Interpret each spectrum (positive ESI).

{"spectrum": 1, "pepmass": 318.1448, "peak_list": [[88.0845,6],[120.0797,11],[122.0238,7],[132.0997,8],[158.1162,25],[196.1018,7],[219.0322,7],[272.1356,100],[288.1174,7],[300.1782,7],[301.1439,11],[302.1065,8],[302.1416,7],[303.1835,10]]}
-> Tentative composition C16H20N3O4+. (p = 0.55). Retention time: 2.8 min.
Assigned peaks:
120.0797 = C8H10N+
122.0238 = C6H4NO2+
132.0997 = C6H14NO2+
158.1162 = C8H16NO2+
272.1356 = C15H18N3O2+ (loss of CH2O2)

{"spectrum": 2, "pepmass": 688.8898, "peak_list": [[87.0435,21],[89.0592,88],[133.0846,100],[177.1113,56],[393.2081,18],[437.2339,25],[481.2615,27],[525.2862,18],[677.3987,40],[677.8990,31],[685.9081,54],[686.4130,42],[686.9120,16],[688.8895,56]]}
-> Low-mass fragments fit 89.0592 C4H9O2+, 87.0435 C4H7O2+. Commonly read as 89.0592 (polyethylene glycol unit), though other structures fit. Retention time: 3.6 min.

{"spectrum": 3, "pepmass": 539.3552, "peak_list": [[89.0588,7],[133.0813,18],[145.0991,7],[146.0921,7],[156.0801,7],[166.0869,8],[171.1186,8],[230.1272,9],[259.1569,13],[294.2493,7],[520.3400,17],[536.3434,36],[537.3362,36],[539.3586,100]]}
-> Low-mass fragments fit 156.0801 C11H10N+, 89.0588 C4H9O2+. Commonly read as 89.0588 (polyethylene glycol unit), though other structures fit. Retention time: 4.4 min.

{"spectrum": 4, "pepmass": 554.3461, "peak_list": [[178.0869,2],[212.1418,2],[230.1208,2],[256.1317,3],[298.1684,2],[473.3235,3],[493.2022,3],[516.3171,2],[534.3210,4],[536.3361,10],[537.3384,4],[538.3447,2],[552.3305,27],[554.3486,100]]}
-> Tentative formulas, best first: C26H53NO9P+ 0.59. If right, neutral C26H52NO9P, [M+H]+. If C26H53NO9P+: main product ions: 536.3361 C26H51NO8P+, 178.0869 C10H12NO2+. Precursor loses H2O to 536.3361. Retention time: 4.1 min.

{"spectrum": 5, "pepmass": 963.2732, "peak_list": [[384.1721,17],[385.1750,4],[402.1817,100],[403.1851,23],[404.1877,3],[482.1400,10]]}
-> Ion C42H49F2N6O14S2+, likely [2M+H]+ of C21H24FN3O7S; structure open. Class: Quinolines and derivatives. Another ion of the same compound would help confirm this. (p = 0.75). Retention time: 3.8 min.

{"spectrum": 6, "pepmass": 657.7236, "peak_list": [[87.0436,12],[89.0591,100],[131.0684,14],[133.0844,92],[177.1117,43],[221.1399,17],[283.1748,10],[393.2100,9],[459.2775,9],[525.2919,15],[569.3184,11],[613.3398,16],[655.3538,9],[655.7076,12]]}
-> Low-mass fragments fit 89.0591 C4H9O2+, 87.0436 C4H7O2+. Commonly read as 89.0591 (polyethylene glycol unit), though other structures fit. Retention time: 3.9 min.

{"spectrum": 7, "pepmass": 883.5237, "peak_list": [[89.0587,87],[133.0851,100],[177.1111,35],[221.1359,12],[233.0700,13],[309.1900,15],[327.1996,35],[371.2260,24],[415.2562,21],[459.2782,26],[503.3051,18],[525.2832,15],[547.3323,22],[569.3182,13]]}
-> Low-mass fragments fit 89.0587 C4H9O2+. Commonly read as 89.0587 (polyethylene glycol unit), though other structures fit. Retention time: 4.0 min.

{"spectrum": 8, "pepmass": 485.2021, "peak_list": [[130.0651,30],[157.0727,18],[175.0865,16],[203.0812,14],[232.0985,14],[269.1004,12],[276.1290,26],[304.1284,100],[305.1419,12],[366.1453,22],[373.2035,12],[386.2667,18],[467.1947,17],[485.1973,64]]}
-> Tentative formulas, best first: C22H34N2O8P+ 0.13; C24H29N4O7+ 0.09. Retention time: 2.8 min.

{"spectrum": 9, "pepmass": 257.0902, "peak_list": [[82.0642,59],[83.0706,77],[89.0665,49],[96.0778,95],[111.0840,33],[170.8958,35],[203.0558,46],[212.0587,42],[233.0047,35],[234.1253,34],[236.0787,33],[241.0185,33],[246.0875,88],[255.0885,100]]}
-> Tentative composition C12H14N2NaO3+. Another ion of the same compound would help confirm this. Some main peaks are unassigned, so the spectrum may be mixed. Retention time: 2.7 min.

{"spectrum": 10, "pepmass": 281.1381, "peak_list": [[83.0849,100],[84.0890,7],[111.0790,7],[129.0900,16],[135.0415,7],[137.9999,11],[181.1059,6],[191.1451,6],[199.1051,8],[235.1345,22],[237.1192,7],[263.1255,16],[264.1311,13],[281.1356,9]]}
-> Precursor loses H2O to 263.1255. Low-mass fragments fit 83.0849 C6H11+. Retention time: 4.7 min.

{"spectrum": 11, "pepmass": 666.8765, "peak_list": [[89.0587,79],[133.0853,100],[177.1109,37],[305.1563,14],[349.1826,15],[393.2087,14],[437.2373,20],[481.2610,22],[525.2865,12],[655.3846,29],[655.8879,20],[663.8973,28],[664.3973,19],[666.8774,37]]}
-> Low-mass fragments fit 89.0587 C4H9O2+. Commonly read as 89.0587 (polyethylene glycol unit), though other structures fit. Retention time: 3.6 min.

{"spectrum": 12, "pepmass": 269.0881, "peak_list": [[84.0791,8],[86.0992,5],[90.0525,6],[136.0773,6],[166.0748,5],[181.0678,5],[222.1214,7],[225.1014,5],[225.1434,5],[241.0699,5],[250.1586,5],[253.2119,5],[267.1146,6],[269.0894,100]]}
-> The ion is C13H14N2NaO3+. Another ion of the same compound would help confirm this. Retention time: 3.0 min.

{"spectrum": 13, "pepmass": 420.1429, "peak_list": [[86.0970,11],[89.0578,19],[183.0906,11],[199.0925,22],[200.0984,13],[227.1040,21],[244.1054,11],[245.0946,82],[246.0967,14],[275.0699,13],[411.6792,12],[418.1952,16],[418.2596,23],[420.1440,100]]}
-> Low-mass fragments fit 89.0578 C4H9O2+, 86.0970 C5H12N+. Commonly read as 89.0578 (polyethylene glycol unit), though other structures fit. Retention time: 2.8 min.

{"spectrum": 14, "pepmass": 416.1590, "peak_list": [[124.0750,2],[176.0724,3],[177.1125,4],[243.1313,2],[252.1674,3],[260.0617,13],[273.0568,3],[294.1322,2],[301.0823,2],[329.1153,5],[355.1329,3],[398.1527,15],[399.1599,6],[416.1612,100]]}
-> Tentative composition C21H23FN3O5+. This scan alone may not settle the call. (p = 0.72). Retention time: 4.0 min.
Assigned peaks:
176.0724 = C7H11FNO3+
294.1322 = C15H20NO5+
329.1153 = C19H18FO4+ (loss of C2H5N3O)
398.1527 = C21H21FN3O4+ (loss of H2O)
416.1612 = precursor
Structure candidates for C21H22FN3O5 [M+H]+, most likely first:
COc1c(N2CC3CCC(=O)NC3C2)c(F)cc2c(=O)c(C(=O)O)cn(C3CC3)c12: 0.25
COc1c(N2CC3CCNC(=O)C3C2)c(F)cc2c(=O)c(C(=O)O)cn(C3CC3)c12: 0.06
COc1c(C2CC3CNCC3C(=O)N2)c(F)cc2c(=O)c(C(=O)O)cn(C3CC3)c12: 0.03
not listed: 0.66

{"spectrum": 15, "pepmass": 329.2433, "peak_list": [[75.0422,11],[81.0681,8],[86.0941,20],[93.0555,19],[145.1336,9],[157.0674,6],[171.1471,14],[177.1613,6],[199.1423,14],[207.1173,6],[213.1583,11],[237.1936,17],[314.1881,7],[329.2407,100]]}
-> Low-mass fragments fit 75.0422 C3H7O2+. Retention time: 2.8 min.

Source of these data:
Source: Homo sapiens
MS platform: maXis
Study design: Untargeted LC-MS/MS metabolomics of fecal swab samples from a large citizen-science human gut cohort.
Material: feces
Extract: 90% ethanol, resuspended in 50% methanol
Clinical group: unhealthy (not otherwise specified)
Title: AmericanGut3K dataset
